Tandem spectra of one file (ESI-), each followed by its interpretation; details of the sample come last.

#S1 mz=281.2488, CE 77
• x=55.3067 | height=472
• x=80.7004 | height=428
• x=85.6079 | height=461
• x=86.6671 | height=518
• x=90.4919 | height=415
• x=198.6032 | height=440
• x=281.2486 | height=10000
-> Composition C18H33O2-; not identified further. This scan alone may not settle the call. It comes off at 432 s.

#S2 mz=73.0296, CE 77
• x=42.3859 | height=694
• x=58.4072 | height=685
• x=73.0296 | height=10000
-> Composition C3H5O2-; not identified further. This scan alone may not settle the call. It comes off at 432 s.

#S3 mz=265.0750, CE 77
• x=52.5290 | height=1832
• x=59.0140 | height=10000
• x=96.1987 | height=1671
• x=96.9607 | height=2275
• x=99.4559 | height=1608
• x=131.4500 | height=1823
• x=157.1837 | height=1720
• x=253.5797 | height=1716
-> Ion formula probably C10H17O6S-. It comes off at 433 s.
Fragment ions: 59.0140 C2H3O2-; 96.9607 HO4S- loss of C10H16O2

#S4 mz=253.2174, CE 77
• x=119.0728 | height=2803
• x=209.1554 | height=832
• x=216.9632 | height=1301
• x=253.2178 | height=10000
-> Ion formula probably C16H29O2-. It comes off at 433 s.

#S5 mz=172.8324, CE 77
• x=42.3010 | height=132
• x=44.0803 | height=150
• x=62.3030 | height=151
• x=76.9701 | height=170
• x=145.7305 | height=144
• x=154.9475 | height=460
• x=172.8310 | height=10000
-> Reads as inorganic or metal-containing ion. This scan alone may not settle the call. It comes off at 434 s.

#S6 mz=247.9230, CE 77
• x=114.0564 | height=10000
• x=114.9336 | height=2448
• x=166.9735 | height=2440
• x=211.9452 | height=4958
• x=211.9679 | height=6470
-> Reads as inorganic or metal-containing ion. This scan alone may not settle the call. It comes off at 434 s.

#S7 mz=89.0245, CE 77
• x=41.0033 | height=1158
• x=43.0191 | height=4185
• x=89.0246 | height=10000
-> Composition C3H5O3-; not identified further. It comes off at 434 s.
Fragment ions: 41.0033 C2HO- loss of CH4O2; 43.0191 C2H3O- loss of CH2O2; 89.0246 precursor

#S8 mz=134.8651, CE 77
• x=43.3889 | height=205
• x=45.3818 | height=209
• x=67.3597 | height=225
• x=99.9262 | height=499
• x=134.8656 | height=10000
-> Reads as inorganic or metal-containing ion. This scan alone may not settle the call. The spectrum may be mixed. It comes off at 434 s.

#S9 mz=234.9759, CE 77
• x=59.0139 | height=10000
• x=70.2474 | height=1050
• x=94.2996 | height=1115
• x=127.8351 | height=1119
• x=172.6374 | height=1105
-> Reads as inorganic or metal-containing ion. This scan alone may not settle the call. It comes off at 434 s.

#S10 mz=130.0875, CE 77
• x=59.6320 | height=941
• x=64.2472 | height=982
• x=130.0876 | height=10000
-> Ion formula probably C6H12NO2-. This scan alone may not settle the call. It comes off at 435 s.

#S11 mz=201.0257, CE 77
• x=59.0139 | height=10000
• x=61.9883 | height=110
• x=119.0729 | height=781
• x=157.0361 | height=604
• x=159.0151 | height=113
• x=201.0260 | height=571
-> Tentative formulas, best first: C5H13O4S2- (score 0.09, explains 58%). It comes off at 435 s.

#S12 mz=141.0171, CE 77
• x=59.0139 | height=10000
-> Reads as salt cluster ion (C4H6O4Na-). This scan alone may not settle the call. It comes off at 436 s.

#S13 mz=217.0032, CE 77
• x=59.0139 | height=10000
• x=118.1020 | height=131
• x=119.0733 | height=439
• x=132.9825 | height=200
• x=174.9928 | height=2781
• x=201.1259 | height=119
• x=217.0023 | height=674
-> Tentative formulas, best first: C4H11O6P2- (score 0.36, explains 79%); C5H5N4O4S- (score 0.12, explains 79%). Losses from the precursor: C2H2O to 174.9928. It comes off at 436 s.

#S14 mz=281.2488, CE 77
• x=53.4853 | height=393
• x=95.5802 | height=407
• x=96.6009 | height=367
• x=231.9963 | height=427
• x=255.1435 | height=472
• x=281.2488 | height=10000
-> Composition C18H33O2-; not identified further. This scan alone may not settle the call. It comes off at 436 s.

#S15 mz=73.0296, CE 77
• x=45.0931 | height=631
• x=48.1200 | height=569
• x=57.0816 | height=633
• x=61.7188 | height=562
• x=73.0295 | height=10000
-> Composition C3H5O2-; not identified further. This scan alone may not settle the call. It comes off at 436 s.

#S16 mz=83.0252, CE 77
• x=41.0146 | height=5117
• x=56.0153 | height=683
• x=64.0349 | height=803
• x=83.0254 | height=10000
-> Likely formula C3H4N2O ([M-H]-, ion C3H3N2O-). It comes off at 436 s.
Chance of each structure for C3H4N2O [M-H]-: 0.26 2-(hydroxyamino)prop-2-enenitrile, C=C(C#N)NO; 0.05 N-cyanoacetamide, CC(=O)NC#N; 0.69 something else

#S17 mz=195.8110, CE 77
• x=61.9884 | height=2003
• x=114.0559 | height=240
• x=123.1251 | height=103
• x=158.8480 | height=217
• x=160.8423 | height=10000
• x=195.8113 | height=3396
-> Reads as inorganic or metal-containing ion. This scan alone may not settle the call. It comes off at 438 s.

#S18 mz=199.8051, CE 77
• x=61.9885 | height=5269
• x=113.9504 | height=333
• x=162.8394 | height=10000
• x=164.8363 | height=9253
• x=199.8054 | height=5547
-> Reads as inorganic or metal-containing ion. This scan alone may not settle the call. It comes off at 438 s.

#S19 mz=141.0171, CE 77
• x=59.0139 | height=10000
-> Reads as salt cluster ion (C4H6O4Na-). This scan alone may not settle the call. It comes off at 439 s.

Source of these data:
Species: Escherichia coli
MS platform: Thermo Orbitrap Exploris 240
Sample: material: bacterial cell pellet; strain: clinical isolate; time: 0 h; dose: 4x MIC
Project: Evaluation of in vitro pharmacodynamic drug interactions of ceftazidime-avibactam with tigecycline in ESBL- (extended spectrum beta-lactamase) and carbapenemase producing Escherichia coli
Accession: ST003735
